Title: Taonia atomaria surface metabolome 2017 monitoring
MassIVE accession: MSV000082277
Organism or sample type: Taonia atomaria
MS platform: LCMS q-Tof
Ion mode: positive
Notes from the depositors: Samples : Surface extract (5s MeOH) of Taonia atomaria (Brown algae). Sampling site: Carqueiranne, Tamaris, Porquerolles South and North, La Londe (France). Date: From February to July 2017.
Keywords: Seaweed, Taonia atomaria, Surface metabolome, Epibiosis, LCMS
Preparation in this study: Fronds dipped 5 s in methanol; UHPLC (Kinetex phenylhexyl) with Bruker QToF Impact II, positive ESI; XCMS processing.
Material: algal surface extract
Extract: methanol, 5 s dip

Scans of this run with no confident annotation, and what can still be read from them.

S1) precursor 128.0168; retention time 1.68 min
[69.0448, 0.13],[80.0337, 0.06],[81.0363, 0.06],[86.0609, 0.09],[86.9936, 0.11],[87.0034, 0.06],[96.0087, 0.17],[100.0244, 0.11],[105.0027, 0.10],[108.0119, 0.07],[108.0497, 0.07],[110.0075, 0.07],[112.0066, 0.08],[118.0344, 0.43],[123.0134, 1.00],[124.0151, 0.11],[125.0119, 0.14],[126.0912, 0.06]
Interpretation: Unassigned.

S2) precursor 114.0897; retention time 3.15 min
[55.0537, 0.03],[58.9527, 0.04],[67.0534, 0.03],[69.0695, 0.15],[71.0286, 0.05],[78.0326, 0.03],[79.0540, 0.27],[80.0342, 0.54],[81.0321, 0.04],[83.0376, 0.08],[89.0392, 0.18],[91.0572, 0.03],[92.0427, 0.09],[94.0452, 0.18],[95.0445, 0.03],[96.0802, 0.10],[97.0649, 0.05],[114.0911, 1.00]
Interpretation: The ion is C6H12NO+.

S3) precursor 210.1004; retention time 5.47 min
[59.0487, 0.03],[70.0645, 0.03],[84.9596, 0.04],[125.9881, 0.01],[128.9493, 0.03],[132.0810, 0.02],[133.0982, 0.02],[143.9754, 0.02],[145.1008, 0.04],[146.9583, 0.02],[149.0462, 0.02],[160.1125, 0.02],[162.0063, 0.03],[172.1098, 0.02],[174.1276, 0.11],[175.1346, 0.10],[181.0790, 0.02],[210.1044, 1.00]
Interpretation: Fragments with one fitting formula: 145.1008 C11H13+, 132.0810 C9H10N+, 70.0645 C4H8N+, 59.0487 C3H7O+. Possible markers: 70.0645 (proline immonium).

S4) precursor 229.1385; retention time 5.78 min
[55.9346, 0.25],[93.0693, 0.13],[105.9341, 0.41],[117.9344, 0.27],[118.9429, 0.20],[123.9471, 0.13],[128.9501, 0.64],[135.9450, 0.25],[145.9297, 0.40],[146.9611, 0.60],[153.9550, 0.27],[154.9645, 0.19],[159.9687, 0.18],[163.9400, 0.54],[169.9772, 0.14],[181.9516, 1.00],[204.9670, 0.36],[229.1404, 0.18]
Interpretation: Likely inorganic or metal-containing ion.

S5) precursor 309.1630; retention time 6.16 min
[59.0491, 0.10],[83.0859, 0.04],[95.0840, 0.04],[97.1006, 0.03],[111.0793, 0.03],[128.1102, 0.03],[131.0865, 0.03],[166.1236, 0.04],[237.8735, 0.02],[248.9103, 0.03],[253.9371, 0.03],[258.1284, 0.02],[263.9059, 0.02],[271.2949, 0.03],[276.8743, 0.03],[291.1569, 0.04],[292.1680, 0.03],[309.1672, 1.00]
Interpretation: Fragments with one fitting formula: 97.1006 C7H13+, 83.0859 C6H11+, 59.0491 C3H7O+.

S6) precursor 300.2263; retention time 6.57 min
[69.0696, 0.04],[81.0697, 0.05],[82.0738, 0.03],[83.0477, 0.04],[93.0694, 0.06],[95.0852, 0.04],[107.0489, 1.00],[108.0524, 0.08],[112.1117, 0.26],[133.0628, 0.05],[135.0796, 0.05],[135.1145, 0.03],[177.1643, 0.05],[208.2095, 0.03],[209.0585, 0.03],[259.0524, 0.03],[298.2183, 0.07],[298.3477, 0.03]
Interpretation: Fragments with one fitting formula: 112.1117 C7H14N+, 93.0694 C7H9+. Formula candidates: C15H30N3O3+ (score 0.26, explains 68%).

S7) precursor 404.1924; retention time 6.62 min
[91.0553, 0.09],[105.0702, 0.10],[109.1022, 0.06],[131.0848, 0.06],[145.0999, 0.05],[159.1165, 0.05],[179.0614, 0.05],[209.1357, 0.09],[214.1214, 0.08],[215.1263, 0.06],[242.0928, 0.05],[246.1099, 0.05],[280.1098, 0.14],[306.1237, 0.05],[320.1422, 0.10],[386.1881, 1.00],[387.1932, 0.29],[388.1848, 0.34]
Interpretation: Fragments with one fitting formula: 159.1165 C12H15+, 131.0848 C10H11+, 105.0702 C8H9+.

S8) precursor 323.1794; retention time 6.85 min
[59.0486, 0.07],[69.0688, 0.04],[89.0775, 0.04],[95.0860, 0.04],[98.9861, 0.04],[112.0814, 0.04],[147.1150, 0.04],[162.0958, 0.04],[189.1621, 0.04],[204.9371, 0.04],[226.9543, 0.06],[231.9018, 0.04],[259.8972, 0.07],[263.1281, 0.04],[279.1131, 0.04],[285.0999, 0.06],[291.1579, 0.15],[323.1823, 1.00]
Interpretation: Fragments with one fitting formula: 95.0860 C7H11+, 59.0486 C3H7O+.

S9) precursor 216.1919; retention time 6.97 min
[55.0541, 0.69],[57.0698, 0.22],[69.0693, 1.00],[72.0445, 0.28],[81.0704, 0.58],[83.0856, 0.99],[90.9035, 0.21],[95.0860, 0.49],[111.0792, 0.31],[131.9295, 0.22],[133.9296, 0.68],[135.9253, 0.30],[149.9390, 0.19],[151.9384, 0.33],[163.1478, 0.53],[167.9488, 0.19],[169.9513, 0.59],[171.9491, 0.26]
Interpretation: Unknown.

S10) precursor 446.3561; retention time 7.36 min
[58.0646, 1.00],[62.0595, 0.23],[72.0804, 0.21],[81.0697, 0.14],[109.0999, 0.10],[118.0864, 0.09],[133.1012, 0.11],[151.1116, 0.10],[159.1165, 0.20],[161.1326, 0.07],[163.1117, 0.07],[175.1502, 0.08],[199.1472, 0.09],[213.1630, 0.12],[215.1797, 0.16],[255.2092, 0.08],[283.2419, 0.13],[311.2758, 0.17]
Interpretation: Fragments with one fitting formula: 161.1326 C12H17+, 159.1165 C12H15+, 133.1012 C10H13+, 118.0864 C5H12NO2+, 81.0697 C6H9+, 72.0804 C4H10N+, 62.0595 C2H8NO+, 58.0646 C3H8N+.

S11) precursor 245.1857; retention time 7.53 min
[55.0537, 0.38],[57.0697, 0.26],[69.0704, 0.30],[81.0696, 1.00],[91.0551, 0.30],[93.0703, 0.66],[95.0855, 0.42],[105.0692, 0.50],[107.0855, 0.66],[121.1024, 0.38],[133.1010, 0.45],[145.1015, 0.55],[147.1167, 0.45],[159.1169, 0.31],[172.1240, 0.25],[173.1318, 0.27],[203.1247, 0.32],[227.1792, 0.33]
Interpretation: Fragments with one fitting formula: 107.0855 C8H11+, 95.0855 C7H11+, 81.0696 C6H9+, 69.0704 C5H9+, 57.0697 C4H9+, 55.0537 C4H7+.

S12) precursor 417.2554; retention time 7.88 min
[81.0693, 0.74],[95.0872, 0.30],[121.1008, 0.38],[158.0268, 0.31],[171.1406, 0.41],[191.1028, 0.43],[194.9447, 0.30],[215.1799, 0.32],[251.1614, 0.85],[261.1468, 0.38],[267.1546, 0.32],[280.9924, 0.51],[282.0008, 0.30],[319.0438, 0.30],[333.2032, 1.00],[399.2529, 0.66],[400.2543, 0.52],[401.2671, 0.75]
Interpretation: Fragments with one fitting formula: 121.1008 C9H13+, 81.0693 C6H9+.

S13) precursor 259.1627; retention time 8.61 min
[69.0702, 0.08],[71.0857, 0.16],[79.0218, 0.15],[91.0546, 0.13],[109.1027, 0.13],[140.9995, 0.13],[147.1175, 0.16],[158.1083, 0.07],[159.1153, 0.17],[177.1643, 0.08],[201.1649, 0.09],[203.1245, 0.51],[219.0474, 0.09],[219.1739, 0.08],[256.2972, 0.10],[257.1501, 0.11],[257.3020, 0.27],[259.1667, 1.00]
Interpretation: Fragments with one fitting formula: 71.0857 C5H11+.

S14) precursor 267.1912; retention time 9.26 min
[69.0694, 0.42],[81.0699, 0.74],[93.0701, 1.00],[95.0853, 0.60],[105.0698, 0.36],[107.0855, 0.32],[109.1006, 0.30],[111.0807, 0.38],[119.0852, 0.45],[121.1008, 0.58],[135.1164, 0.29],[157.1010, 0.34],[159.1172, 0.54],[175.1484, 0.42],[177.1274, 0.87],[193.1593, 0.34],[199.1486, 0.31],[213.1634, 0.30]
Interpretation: Fragments with one fitting formula: 69.0694 C5H9+.

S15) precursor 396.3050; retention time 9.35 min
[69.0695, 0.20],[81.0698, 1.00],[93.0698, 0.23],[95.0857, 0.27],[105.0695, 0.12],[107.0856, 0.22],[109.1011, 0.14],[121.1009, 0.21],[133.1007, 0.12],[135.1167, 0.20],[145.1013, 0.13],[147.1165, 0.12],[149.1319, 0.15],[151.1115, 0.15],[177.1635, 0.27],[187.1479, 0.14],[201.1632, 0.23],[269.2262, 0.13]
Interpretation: Likely the lipid MG 20:4 (C23H38O4, [M+NH4]+).
Peak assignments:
- 269.2262: C20H29+
- 201.1632: C15H21+
- 187.1479: C14H19+
- 177.1635: C13H21+
- 151.1115: C10H15O+
- 149.1319: C11H17+
- 147.1165: C11H15+
- 145.1013: C11H13+
- 135.1167: C10H15+
- 133.1007: C10H13+
- 121.1009: C9H13+
- 109.1011: C8H13+
- 107.0856: C8H11+
- 105.0695: C8H9+
- 95.0857: C7H11+
- 93.0698: C7H9+
- 81.0698: C6H9+
- 69.0695: C5H9+

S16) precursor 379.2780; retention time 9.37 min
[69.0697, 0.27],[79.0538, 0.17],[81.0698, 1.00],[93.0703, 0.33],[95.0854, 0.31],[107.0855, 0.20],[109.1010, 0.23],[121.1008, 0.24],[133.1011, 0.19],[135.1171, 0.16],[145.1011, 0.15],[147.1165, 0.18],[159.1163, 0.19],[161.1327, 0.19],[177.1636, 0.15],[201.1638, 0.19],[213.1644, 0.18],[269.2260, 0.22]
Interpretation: Fragments with one fitting formula: 161.1327 C12H17+, 159.1163 C12H15+, 147.1165 C11H15+, 145.1011 C11H13+, 135.1171 C10H15+, 133.1011 C10H13+, 121.1008 C9H13+, 109.1010 C8H13+, 107.0855 C8H11+, 95.0854 C7H11+, 93.0703 C7H9+, 81.0698 C6H9+, 79.0538 C6H7+, 69.0697 C5H9+.

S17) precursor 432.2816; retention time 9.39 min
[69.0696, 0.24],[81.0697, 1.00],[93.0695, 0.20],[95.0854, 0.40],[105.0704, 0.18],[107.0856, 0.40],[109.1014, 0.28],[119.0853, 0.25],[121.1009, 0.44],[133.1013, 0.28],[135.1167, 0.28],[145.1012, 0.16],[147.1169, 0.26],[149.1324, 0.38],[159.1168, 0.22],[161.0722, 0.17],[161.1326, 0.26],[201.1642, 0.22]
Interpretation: Fragments with one fitting formula: 161.1326 C12H17+, 159.1168 C12H15+, 149.1324 C11H17+, 147.1169 C11H15+, 145.1012 C11H13+, 135.1167 C10H15+, 133.1013 C10H13+, 121.1009 C9H13+, 119.0853 C9H11+, 109.1014 C8H13+, 107.0856 C8H11+, 105.0704 C8H9+, 95.0854 C7H11+, 93.0695 C7H9+, 81.0697 C6H9+, 69.0696 C5H9+. Formula candidates: C24H38N3O4+ (score 0.25, explains 96%). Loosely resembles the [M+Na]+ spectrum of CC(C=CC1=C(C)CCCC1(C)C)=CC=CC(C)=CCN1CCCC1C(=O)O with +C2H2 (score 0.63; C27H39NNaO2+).

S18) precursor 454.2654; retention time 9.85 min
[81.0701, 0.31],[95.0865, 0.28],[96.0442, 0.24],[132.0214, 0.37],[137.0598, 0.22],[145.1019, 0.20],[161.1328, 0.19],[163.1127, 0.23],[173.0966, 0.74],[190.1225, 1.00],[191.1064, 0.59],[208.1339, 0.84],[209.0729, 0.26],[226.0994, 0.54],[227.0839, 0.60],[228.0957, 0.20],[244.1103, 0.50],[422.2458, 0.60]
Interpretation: Fragments with one fitting formula: 161.1328 C12H17+, 145.1019 C11H13+, 81.0701 C6H9+.

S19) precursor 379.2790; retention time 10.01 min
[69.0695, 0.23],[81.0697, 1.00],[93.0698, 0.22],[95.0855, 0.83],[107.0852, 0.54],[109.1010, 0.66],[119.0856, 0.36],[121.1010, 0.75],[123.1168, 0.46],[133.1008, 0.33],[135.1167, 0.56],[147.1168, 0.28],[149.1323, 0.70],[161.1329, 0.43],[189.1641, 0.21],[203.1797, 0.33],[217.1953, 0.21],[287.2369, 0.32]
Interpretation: Tentative composition C23H39O4+.
Peak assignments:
- 287.2369: C20H31O+
- 217.1953: C16H25+
- 203.1797: C15H23+
- 189.1641: C14H21+
- 161.1329: C12H17+
- 149.1323: C11H17+
- 147.1168: C11H15+
- 135.1167: C10H15+
- 133.1008: C10H13+
- 123.1168: C9H15+
- 121.1010: C9H13+
- 119.0856: C9H11+
- 109.1010: C8H13+
- 107.0852: C8H11+
- 95.0855: C7H11+
- 93.0698: C7H9+
- 81.0697: C6H9+
- 69.0695: C5H9+

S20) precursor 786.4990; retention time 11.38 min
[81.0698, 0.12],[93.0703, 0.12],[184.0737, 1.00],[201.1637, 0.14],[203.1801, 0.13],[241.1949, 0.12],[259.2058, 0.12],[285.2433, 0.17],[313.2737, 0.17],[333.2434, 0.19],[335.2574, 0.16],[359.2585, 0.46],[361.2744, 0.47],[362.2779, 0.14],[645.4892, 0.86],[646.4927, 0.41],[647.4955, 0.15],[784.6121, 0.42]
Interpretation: Tentative composition C45H73NO8P+.
Peak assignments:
- 645.4892: C43H65O4+
- 361.2744: C23H37O3+
- 359.2585: C23H35O3+
- 335.2574: C21H35O3+
- 333.2434: C21H33O3+
- 313.2737: C19H37O3+
- 285.2433: C17H33O3+
- 259.2058: C18H27O+
- 241.1949: C18H25+
- 203.1801: C15H23+
- 201.1637: C15H21+
- 184.0737: C5H15NO4P+
- 93.0703: C7H9+
- 81.0698: C6H9+

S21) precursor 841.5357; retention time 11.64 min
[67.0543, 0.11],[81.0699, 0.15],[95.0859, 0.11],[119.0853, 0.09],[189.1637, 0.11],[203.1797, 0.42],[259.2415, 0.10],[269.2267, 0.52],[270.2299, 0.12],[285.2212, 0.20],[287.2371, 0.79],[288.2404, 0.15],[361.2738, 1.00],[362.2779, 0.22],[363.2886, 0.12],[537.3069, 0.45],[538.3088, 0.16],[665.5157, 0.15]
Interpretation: Fragments with one fitting formula: 119.0853 C9H11+, 95.0859 C7H11+, 81.0699 C6H9+, 67.0543 C5H7+.

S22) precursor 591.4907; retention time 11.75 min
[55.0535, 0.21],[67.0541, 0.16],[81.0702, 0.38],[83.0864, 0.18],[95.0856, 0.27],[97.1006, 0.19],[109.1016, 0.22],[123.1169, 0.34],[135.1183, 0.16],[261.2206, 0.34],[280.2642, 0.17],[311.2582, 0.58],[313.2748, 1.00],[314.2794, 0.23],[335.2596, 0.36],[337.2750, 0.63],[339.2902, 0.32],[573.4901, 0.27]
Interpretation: Fragments with one fitting formula: 123.1169 C9H15+, 109.1016 C8H13+, 97.1006 C7H13+, 95.0856 C7H11+, 83.0864 C6H11+, 81.0702 C6H9+, 67.0541 C5H7+, 55.0535 C4H7+. Formula candidates: C37H67O5+ (score 0.36, explains 92%); C35H68NaO5+ (score 0.09, explains 82%).

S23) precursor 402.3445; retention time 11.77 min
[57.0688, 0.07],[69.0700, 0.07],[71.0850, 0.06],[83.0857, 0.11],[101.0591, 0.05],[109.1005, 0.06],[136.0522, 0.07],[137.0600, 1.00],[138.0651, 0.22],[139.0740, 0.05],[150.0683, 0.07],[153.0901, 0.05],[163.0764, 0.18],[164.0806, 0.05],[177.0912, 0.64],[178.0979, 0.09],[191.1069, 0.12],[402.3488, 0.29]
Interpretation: Fragments with one fitting formula: 109.1005 C8H13+, 83.0857 C6H11+, 71.0850 C5H11+, 69.0700 C5H9+, 57.0688 C4H9+.

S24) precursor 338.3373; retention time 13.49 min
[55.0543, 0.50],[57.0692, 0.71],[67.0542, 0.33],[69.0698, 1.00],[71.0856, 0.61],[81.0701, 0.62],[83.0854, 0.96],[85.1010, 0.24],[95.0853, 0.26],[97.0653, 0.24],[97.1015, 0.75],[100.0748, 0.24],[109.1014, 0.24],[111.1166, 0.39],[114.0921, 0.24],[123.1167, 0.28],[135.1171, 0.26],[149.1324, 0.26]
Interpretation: Ion C22H44NO+, likely [M+H]+ of C22H43NO; structure open.
Peak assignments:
- 149.1324: C11H17+
- 135.1171: C10H15+
- 123.1167: C9H15+
- 114.0921: C6H12NO+
- 111.1166: C8H15+
- 109.1014: C8H13+
- 100.0748: C5H10NO+
- 97.1015: C7H13+
- 97.0653: C6H9O+
- 95.0853: C7H11+
- 85.1010: C6H13+
- 83.0854: C6H11+
- 81.0701: C6H9+
- 71.0856: C5H11+
- 69.0698: C5H9+
- 67.0542: C5H7+
- 57.0692: C4H9+
- 55.0543: C4H7+

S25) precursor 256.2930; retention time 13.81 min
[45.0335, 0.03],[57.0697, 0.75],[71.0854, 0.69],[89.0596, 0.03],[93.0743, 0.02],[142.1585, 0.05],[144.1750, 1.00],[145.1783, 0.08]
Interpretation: No confident match or formula.
